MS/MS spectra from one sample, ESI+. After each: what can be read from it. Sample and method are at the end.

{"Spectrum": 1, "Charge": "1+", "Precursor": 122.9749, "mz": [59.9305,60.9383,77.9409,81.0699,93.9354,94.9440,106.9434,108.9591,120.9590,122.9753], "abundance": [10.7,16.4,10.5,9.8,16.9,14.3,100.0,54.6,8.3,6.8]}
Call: Likely inorganic or metal-containing ion. (p = 0.80). RT = 13.9 min

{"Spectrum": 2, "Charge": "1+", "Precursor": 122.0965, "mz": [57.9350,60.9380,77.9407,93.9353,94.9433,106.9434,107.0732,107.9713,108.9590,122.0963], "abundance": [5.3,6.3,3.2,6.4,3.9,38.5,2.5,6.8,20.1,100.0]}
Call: Best ion formula, uncertain: C8H12N+. This spectrum alone may not be enough to confirm it. RT = 13.9 min

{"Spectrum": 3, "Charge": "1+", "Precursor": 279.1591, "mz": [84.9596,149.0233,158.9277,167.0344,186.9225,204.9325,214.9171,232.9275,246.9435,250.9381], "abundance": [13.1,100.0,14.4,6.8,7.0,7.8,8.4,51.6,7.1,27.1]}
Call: Ion C16H23O4+, likely [M+H]+ of C16H22O4; structure open. RT = 14.0 min

{"Spectrum": 4, "Charge": "1+", "Precursor": 277.1799, "mz": [57.0702,84.9598,147.0438,165.0543,203.1060,221.1165,231.0539,235.1688,249.9336,277.1807], "abundance": [29.3,6.5,63.5,100.0,20.2,73.2,7.1,10.2,8.0,35.5], "annotation": ["C4H9+","","C9H7O2+ (C8H18O lost)","C9H9O3+ (C8H16 lost)","C13H15O2+ (C4H10O lost)","C13H17O3+ (C4H8 lost)","","C15H23O2+ (C2H2O lost)","","C17H25O3+ (precursor)"]}
Call: Tentatively 3,5-Di-tert-butyl-4-hydroxycinnamic acid, (E)-, CC(C)(C)c1cc(C=CC(=O)O)cc(C(C)(C)C)c1O (C17H24O3, [M+H]+). (p = 0.69). RT = 14.0 min.
Ranked candidates for C17H24O3 [M+H]+: 3,5-Di-tert-butyl-4-hydroxycinnamic acid, (E)-, CC(C)(C)c1cc(C=CC(=O)O)cc(C(C)(C)C)c1O (0.69) | 6,8-ditert-butyl-2-hydroxy-2,3-dihydrochromen-4-one, CC(C)(C)c1cc2c(c(C(C)(C)C)c1)OC(O)CC2=O (0.04) | none of these (0.27)

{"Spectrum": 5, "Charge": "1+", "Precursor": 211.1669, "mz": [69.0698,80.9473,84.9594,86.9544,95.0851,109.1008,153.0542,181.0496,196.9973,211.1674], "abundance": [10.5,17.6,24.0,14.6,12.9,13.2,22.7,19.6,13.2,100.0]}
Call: Formula: undetermined. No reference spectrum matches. RT = 14.0 min

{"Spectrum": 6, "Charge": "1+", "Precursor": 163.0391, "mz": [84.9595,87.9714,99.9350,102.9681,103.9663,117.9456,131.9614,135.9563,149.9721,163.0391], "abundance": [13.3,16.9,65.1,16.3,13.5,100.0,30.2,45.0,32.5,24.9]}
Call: Likely inorganic or metal-containing ion. (p = 0.80). RT = 14.0 min

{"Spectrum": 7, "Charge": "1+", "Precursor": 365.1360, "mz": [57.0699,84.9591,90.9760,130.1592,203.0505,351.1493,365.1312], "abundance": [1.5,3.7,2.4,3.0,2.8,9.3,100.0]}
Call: Formula: undetermined. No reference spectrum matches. RT = 14.0 min

{"Spectrum": 8, "Charge": "1+", "Precursor": 100.1121, "mz": [55.0545,56.0495,59.0494,70.0651,72.0813,83.0855,84.0888,86.9926,100.1118], "abundance": [48.3,5.8,9.4,12.6,6.3,100.0,5.4,6.8,40.1], "annotation": ["C4H7+ (C2H7N lost)","C3H6N+ (C3H8 lost)","","C4H8N+ (C2H6 lost)","C4H10N+ (C2H4 lost)","C6H11+ (NH3 lost)","","","C6H14N+ (precursor)"]}
Call: Tentatively Cyclohexylamine, NC1CCCCC1 (C6H13N, [M+H]+). Class: Organonitrogen compounds. (p = 0.61). RT = 14.1 min.
Ranked candidates for C6H13N [M+H]+: Cyclohexylamine, NC1CCCCC1 (0.61) | none of these (0.39)

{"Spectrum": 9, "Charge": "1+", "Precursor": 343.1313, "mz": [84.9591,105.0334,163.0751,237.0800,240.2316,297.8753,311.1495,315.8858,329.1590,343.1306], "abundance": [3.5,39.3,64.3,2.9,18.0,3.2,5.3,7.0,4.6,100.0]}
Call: Tentative formulas, best first: C16H24O6P+, score 0.10. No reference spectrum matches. RT = 14.1 min

{"Spectrum": 10, "Charge": "1+", "Precursor": 295.1871, "mz": [60.0809,84.9597,174.8996,192.9103,236.8774,248.9006,263.0580,263.2013,266.9129,280.9239], "abundance": [100.0,18.4,10.7,11.1,6.4,20.6,6.8,9.5,12.9,5.0], "annotation": ["C3H10N+","","","","","","","","",""]}
Call: Best ion formula, uncertain: C12H27N2O6+. This spectrum alone may not be enough to confirm it. (p = 0.67). RT = 14.1 min.
Ranked candidates for C12H23NO6 [M+NH4]+: CCC(C)OC1OC(CO)C(O)C(O)C1NC(C)=O (0.06) | CCCCOC1OC(CO)C(O)C(O)C1NC(C)=O (0.06) | tert-Butyl 2-acetamido-2-deoxy-b-glucopyranoside, CC(=O)NC1C(OC(C)(C)C)OC(CO)C(O)C1O (0.05) | none of these (0.83)

{"Spectrum": 11, "Charge": "1+", "Precursor": 190.1261, "mz": [57.0703,78.0010,84.9595,86.0960,134.0634,143.9388,148.0782,161.9821,163.0278,190.1260], "abundance": [3.7,5.6,5.6,3.0,20.0,2.4,2.0,3.0,5.0,100.0], "annotation": ["C4H9+ (C5H11NOS lost)","CH4NOS+ (C8H16 lost)","","C5H12N+ (C4H8OS lost)","C5H12NOS+ (C4H8 lost)","","C6H14NOS+ (C3H6 lost)","","","C9H20NOS+ (precursor)"]}
Call: Best ion formula, uncertain: C9H20NOS+. (p = 0.82). RT = 14.2 min

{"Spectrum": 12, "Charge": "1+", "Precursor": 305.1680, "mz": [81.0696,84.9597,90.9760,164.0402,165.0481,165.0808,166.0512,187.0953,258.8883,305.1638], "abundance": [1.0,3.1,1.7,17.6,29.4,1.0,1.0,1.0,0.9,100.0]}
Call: Tentative formulas, best first: C17H25N2OS+, score 0.27. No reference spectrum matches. RT = 14.2 min

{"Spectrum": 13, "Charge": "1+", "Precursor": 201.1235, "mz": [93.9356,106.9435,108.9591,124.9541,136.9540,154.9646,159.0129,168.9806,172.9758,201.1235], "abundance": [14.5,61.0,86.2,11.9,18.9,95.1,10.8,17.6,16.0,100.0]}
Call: Likely inorganic or metal-containing ion. (p = 0.80). RT = 14.3 min

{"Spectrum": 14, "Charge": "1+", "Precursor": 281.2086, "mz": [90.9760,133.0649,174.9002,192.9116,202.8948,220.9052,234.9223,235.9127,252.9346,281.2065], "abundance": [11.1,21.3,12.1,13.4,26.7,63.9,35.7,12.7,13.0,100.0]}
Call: Formula: undetermined. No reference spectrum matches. RT = 14.3 min

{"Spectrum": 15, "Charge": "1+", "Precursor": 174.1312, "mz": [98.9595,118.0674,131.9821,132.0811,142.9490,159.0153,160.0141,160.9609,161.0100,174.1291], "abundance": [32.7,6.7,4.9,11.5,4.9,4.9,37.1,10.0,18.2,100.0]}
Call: Losses from the precursor: C4H8 to 118.0674. Formula: undetermined. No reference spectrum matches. RT = 14.3 min

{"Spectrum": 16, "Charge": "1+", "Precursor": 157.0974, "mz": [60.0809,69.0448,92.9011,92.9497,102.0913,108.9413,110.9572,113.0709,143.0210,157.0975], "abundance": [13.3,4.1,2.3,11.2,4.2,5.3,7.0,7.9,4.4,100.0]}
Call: Best ion formula, uncertain: C7H13N2O2+. RT = 14.3 min

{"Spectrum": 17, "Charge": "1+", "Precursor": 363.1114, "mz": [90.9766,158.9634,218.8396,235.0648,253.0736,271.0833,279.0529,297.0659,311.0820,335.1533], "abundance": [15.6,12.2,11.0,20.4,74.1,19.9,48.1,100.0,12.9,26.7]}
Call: Likely metal adduct ion. (p = 0.61). RT = 14.4 min

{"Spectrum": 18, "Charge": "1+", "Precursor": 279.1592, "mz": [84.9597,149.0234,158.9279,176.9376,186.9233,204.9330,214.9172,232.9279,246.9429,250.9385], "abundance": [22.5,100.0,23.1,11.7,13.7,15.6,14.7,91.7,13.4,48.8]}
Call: Ion C16H23O4+, likely [M+H]+ of C16H22O4; structure open. Much of the strong signal is not assigned to this ion. RT = 14.4 min

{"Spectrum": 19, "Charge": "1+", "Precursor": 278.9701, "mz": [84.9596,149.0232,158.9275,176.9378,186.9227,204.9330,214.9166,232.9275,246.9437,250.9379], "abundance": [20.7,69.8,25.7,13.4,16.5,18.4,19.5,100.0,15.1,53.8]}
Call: Likely inorganic or metal-containing ion. (p = 0.80). RT = 14.5 min

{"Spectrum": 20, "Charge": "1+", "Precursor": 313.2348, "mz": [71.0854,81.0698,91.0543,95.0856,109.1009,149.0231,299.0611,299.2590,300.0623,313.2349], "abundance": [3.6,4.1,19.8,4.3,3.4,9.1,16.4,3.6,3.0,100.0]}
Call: Formula: undetermined. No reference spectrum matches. RT = 14.5 min

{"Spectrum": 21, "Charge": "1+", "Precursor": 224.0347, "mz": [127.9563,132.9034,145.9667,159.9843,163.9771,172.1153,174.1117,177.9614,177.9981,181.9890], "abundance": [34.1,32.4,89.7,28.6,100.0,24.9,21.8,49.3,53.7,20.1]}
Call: Likely inorganic or metal-containing ion. (p = 0.80). RT = 14.7 min

{"Spectrum": 22, "Charge": "1+", "Precursor": 295.1873, "mz": [60.0810,84.9596,174.9005,192.9105,208.8836,226.8939,236.8764,248.9000,250.8983,266.9129], "abundance": [100.0,15.4,11.1,10.6,7.1,6.9,8.0,22.4,7.6,14.2], "annotation": ["C3H10N+","","","","","","","","",""]}
Call: Best ion formula, uncertain: C12H27N2O6+. This spectrum alone may not be enough to confirm it. (p = 0.63). RT = 14.7 min.
Ranked candidates for C12H23NO6 [M+NH4]+: CCC(C)OC1OC(CO)C(O)C(O)C1NC(C)=O (0.05) | CCCCOC1OC(CO)C(O)C(O)C1NC(C)=O (0.05) | tert-Butyl 2-acetamido-2-deoxy-b-glucopyranoside, CC(=O)NC1C(OC(C)(C)C)OC(CO)C(O)C1O (0.05) | none of these (0.85)

{"Spectrum": 23, "Charge": "1+", "Precursor": 335.2800, "mz": [57.0701,71.0856,85.1012,89.0597,95.0847,107.0696,133.0860,151.0963,177.1116,195.1218], "abundance": [19.4,25.4,22.8,100.0,6.9,6.9,40.6,7.4,10.7,26.6], "annotation": ["C4H9+","C5H11+","C6H13+","","C7H11+","C4H11O3+","","C6H15O4+ (C12H24O lost)","","C8H19O5+ (C10H20 lost)"]}
Call: [M+H]+ of C18H38O5; a weak lead is 2-[2-[2-(2-decoxyethoxy)ethoxy]ethoxy]ethanol, CCCCCCCCCCOCCOCCOCCOCCO or something close to it. Class: Organooxygen compounds. (p = 0.68). RT = 14.9 min.
Ranked candidates for C18H38O5 [M+H]+: 2-[2-[2-(2-decoxyethoxy)ethoxy]ethoxy]ethanol, CCCCCCCCCCOCCOCCOCCOCCO (0.68) | none of these (0.32)

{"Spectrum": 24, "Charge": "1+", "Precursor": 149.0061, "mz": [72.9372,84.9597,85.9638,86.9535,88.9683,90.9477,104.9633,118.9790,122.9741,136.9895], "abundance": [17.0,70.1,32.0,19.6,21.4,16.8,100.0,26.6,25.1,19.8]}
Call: Likely inorganic or metal-containing ion. (p = 0.80). RT = 14.9 min

{"Spectrum": 25, "Charge": "1+", "Precursor": 100.1121, "mz": [55.0544,59.0494,69.0697,70.0650,72.0803,83.0491,83.0854,86.9926,95.0524,100.1116], "abundance": [42.3,20.7,7.2,10.1,7.0,4.9,100.0,5.1,4.6,41.8], "annotation": ["C4H7+ (C2H7N lost)","","C5H9+ (CH5N lost)","C4H8N+ (C2H6 lost)","C4H10N+ (C2H4 lost)","","C6H11+ (NH3 lost)","","","C6H14N+ (precursor)"]}
Call: Tentatively Cyclohexylamine, NC1CCCCC1 (C6H13N, [M+H]+). Class: Organonitrogen compounds. (p = 0.60). RT = 15.0 min.
Ranked candidates for C6H13N [M+H]+: Cyclohexylamine, NC1CCCCC1 (0.60) | none of these (0.40)

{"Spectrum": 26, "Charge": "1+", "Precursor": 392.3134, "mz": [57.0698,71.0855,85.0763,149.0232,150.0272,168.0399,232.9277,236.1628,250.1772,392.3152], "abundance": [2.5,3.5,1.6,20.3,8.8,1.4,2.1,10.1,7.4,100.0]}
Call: Formula: undetermined. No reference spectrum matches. RT = 15.0 min

{"Spectrum": 27, "Charge": "1+", "Precursor": 281.2474, "mz": [69.0699,83.0856,95.0852,97.1011,109.1017,202.8945,220.9047,234.9223,245.2258,263.2375], "abundance": [53.9,52.9,39.7,55.8,42.3,41.6,100.0,51.3,55.6,39.9], "annotation": ["C5H9+","C6H11+ (C12H22O2 lost)","C7H11+ (C11H22O2 lost)","C7H13+ (C11H20O2 lost)","C8H13+ (C10H20O2 lost)","","","","C18H29+ (2 H2O lost)","C18H31O+ (H2O lost)"]}
Call: The ion is C18H33O2+. Class: Fatty Acyls. (p = 1.00). RT = 15.0 min

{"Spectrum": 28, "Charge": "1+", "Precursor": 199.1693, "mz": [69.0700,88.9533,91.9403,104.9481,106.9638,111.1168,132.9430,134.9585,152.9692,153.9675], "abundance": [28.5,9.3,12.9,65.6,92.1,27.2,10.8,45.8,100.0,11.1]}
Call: The ion is C12H23O2+. Possibly formed in the source. Much of the strong signal is not assigned to this ion. RT = 15.0 min

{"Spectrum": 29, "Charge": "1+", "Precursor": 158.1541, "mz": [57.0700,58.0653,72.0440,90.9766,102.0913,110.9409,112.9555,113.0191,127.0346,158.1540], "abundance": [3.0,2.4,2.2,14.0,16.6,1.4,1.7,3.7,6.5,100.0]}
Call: Best ion formula, uncertain: C9H20NO+. RT = 15.0 min

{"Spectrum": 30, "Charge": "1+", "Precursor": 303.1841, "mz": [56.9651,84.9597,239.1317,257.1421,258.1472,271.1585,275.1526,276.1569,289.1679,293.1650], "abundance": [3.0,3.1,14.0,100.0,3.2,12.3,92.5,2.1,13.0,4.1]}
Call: Likely metal adduct ion. (p = 0.65). RT = 15.1 min

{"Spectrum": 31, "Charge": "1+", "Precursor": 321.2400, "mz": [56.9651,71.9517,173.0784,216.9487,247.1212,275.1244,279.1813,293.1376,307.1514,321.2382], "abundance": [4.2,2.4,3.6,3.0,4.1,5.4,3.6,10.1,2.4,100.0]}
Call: The ion is C18H34NaO3+. Another ion of the same compound would help confirm this. RT = 15.1 min

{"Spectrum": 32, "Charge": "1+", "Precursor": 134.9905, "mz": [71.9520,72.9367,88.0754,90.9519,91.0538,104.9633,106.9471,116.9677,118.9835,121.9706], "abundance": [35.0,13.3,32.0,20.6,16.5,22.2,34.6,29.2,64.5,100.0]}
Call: Likely inorganic or metal-containing ion. (p = 0.80). RT = 15.2 min

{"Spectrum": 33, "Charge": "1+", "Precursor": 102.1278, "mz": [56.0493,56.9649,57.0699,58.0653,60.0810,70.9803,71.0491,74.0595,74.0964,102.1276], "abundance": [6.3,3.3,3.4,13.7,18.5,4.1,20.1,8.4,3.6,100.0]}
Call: The ion is C6H16N+. RT = 15.2 min

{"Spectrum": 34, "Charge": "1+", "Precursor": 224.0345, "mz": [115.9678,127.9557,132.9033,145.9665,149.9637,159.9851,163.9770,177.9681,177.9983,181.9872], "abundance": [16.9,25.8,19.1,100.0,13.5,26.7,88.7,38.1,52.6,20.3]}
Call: Likely inorganic or metal-containing ion. (p = 0.80). RT = 15.2 min

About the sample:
Source: Mus musculus
Acquired on: Q Exactive HF
Material: pancreatic islets
Study: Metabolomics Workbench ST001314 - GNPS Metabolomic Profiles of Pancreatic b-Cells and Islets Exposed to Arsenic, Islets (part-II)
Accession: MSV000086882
